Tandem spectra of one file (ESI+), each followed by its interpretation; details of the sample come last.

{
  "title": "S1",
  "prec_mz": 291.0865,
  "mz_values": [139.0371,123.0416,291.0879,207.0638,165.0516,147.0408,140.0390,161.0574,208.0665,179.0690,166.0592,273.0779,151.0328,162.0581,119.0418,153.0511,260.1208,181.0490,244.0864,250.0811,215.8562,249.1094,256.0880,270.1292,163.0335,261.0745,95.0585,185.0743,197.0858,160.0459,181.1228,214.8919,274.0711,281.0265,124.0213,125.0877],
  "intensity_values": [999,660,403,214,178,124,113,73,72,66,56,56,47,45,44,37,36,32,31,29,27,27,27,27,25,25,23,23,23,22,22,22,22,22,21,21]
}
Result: Likely formula C15H14O6 ([M+H]+, ion C15H15O6+). A better scan would help confirm this. Observed at 124 s.
Assigned peaks: 291.0879 precursor; 207.0638 C11H11O4+ (C4H4O2 lost); 179.0690 C10H11O3+ (C5H4O3 lost); 161.0574 C10H9O2+ (C5H6O4 lost); 139.0371 C7H7O3+ (C8H8O3 lost)
Ranked candidates for C15H14O6 [M+H]+: epicatechin, Oc1cc(O)c2c(c1)OC(c1ccc(O)c(O)c1)C(O)C2, p=0.07; 2-(3,4-dihydroxyphenyl)-3,4-dihydro-2H-chromene-3,6,7-triol, Oc1ccc(C2Oc3cc(O)c(O)cc3CC2O)cc1O, p=0.03; none of these, p=0.90

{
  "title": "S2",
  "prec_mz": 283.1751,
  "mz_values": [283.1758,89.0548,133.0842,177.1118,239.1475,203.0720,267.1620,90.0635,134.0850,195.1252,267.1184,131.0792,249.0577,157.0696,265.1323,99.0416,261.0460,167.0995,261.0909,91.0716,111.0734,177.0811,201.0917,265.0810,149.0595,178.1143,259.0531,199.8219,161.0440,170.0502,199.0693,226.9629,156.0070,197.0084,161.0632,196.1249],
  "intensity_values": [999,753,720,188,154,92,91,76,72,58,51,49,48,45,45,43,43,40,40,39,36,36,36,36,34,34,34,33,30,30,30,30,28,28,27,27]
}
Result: Ion formula C12H27O7+; adduct and structure open. A better scan would help confirm this. Observed at 131 s.
Assigned peaks: 283.1758 precursor; 239.1475 C10H23O6+ (C2H4O lost); 177.1118 C8H17O4+ (C4H10O3 lost); 149.0595 C9H9O2+ (C3H18O5 lost); 133.0842 C6H13O3+ (C6H14O4 lost)

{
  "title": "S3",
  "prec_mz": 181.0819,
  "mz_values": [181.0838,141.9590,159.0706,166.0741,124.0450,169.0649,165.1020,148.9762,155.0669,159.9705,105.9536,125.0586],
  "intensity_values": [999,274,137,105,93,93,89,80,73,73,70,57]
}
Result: Best ion formula, uncertain: C8H14NaO3+. This ion alone may not settle the call. Observed at 98 s.

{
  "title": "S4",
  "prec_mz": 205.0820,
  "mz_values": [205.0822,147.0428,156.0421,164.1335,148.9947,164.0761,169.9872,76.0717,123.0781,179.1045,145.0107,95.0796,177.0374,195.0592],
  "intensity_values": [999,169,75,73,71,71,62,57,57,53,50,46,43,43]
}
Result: Best ion formula, uncertain: C10H14NaO3+. A better scan would help confirm this. Observed at 118 s.

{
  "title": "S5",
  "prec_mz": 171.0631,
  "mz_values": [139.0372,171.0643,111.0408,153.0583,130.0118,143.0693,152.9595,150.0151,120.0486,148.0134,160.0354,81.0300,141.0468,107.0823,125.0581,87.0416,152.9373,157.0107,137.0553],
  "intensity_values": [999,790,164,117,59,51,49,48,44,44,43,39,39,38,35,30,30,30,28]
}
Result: Likely formula C8H10O4 ([M+H]+, ion C8H11O4+). A better scan would help confirm this. Observed at 77 s.
Assigned peaks: 171.0643 precursor; 143.0693 C7H11O3+ (CO lost); 139.0372 C7H7O3+ (CH4O lost)

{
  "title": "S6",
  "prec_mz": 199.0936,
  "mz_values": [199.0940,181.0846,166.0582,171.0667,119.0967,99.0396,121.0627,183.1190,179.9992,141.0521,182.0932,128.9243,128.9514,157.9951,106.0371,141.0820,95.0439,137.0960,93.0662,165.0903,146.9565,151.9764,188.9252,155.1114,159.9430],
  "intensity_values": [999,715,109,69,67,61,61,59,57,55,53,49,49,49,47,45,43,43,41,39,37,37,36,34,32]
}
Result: Candidate ion formulas, none certain: C8H16NaO4+, score 0.23. Observed at 125 s.

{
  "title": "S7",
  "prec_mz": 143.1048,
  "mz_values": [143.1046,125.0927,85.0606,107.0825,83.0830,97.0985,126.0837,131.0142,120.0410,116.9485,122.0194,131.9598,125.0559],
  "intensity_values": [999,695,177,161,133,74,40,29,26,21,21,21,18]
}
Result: Best ion formula, uncertain: C6H16NaO2+. This ion alone may not settle the call. Observed at 84 s.
Assigned peaks: 143.1046 precursor; 125.0927 C6H14NaO+ (H2O lost)

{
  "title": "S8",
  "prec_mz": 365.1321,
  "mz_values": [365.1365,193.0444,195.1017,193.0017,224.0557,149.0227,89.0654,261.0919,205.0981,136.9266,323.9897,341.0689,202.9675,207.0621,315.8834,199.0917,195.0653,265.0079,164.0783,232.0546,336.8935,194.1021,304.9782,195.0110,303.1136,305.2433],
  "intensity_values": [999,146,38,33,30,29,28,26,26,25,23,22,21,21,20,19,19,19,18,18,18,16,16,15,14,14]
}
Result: Tentatively Di(propylene glycol) dibenzoate, CC(COCC(C)OC(=O)c1ccccc1)OC(=O)c1ccccc1 (C20H22O5, [M+Na]+). This ion alone may not settle the call. Observed at 75 s.
Assigned peaks: 365.1365 precursor; 261.0919 C18H13O2+ (C2H9NaO3 lost); 199.0917 C8H16NaO4+ (C12H6O lost); 195.1017 C11H15O3+ (C9H7NaO2 lost); 195.0653 C10H11O4+ (C10H11NaO lost); 193.0444 C8H10NaO4+ (C12H12O lost); 149.0227 C8H5O3+

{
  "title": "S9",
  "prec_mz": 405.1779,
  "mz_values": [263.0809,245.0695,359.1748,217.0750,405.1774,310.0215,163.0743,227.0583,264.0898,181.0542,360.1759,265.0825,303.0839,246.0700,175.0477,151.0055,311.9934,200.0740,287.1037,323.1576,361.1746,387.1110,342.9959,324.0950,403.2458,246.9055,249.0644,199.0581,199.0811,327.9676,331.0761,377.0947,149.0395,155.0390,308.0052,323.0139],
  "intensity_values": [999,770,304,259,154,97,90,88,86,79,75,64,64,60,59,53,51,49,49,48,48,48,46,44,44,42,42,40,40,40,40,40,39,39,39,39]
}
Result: Best ion formula, uncertain: C24H25N2O4+. A better scan would help confirm this. Observed at 91 s.
Assigned peaks: 405.1774 precursor; 359.1748 C23H23N2O2+ (CH2O2 lost); 263.0809 C16H11N2O2+ (C8H14O2 lost); 249.0644 C15H9N2O2+ (C9H16O2 lost); 245.0695 C16H9N2O+ (C8H16O3 lost); 217.0750 C15H9N2+ (C9H16O4 lost); 175.0477 C9H7N2O2+; 163.0743 C10H11O2+

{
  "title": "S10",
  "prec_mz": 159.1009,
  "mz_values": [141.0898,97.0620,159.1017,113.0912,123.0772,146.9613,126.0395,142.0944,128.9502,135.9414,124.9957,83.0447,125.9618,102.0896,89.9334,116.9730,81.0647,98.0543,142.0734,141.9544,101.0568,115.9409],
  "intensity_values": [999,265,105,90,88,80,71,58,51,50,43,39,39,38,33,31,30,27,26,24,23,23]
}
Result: Likely formula C8H14O3 ([M+H]+, ion C8H15O3+). A better scan would help confirm this. Observed at 106 s.
Assigned peaks: 159.1017 precursor; 141.0898 C8H13O2+ (H2O lost)

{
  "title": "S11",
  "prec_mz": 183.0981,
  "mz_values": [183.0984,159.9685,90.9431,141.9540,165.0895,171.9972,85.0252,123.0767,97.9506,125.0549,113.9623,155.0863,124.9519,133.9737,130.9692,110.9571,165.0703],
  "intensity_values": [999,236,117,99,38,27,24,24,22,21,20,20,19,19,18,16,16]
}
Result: Reads as inorganic or metal-containing ion. A better scan would help confirm this. Observed at 83 s.

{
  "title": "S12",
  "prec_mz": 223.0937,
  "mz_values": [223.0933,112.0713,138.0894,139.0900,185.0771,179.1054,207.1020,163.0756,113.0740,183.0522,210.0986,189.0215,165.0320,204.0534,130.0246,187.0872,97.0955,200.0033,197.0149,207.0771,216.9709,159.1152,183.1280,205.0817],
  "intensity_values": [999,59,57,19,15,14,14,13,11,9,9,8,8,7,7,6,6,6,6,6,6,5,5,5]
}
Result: Best ion formula, uncertain: C10H16NaO4+. A better scan would help confirm this. Observed at 127 s.

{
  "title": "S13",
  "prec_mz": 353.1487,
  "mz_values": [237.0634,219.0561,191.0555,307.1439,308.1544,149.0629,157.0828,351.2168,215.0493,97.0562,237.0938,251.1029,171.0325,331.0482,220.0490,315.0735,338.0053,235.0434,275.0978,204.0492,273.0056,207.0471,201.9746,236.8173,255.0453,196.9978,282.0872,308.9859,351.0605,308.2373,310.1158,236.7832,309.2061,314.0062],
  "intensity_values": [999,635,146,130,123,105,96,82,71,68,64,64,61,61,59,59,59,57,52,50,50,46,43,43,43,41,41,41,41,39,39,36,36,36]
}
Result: Best ion formula, uncertain: C20H21N2O4+. Observed at 59 s.
Assigned peaks: 307.1439 C19H19N2O2+ (CH2O2 lost); 237.0634 C14H9N2O2+ (C6H12O2 lost)

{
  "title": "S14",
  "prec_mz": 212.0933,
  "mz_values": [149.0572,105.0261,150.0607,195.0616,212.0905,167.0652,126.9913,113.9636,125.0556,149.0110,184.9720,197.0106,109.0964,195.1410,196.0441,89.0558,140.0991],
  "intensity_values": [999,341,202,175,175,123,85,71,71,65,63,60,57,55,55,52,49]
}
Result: Best ion formula, uncertain: C10H14NO4+. Some main peaks are unassigned, so the spectrum may be mixed. Observed at 85 s.

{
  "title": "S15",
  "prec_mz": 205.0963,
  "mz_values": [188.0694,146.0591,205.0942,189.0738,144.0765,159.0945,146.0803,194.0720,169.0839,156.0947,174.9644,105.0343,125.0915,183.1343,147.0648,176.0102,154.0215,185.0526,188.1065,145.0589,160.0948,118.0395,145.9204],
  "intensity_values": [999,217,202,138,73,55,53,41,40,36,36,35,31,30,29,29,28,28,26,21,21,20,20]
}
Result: Likely Tryptophan, NC(Cc1c[nH]c2ccccc12)C(=O)O (C11H12N2O2, [M+H]+). A better scan would help confirm this. Observed at 79 s.
Assigned peaks: 205.0942 precursor; 188.0694 C11H10NO2+ (NH3 lost); 146.0591 C9H8NO+ (C2H5NO lost)
Ranked candidates for C11H12N2O2 [M+H]+: Tryptophan, NC(Cc1c[nH]c2ccccc12)C(=O)O, p=0.72; none of these, p=0.28

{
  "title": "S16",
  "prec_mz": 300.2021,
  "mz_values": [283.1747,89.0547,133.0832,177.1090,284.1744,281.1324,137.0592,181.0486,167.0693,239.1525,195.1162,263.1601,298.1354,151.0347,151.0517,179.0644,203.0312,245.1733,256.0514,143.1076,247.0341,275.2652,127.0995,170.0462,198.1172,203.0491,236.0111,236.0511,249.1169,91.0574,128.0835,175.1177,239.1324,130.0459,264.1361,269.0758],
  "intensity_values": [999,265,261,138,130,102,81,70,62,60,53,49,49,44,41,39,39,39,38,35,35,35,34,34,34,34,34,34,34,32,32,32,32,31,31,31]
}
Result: Best ion formula, uncertain: C12H30NO7+. This ion alone may not settle the call. Observed at 131 s.
Assigned peaks: 283.1747 C12H27O7+ (NH3 lost); 137.0592 C8H9O2+ (C4H21NO5 lost)

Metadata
Sample origin: Homo sapiens
Instrument: maXis
Sample metadata: clinical group: healthy; material: skin
Study: DrugMetabolism
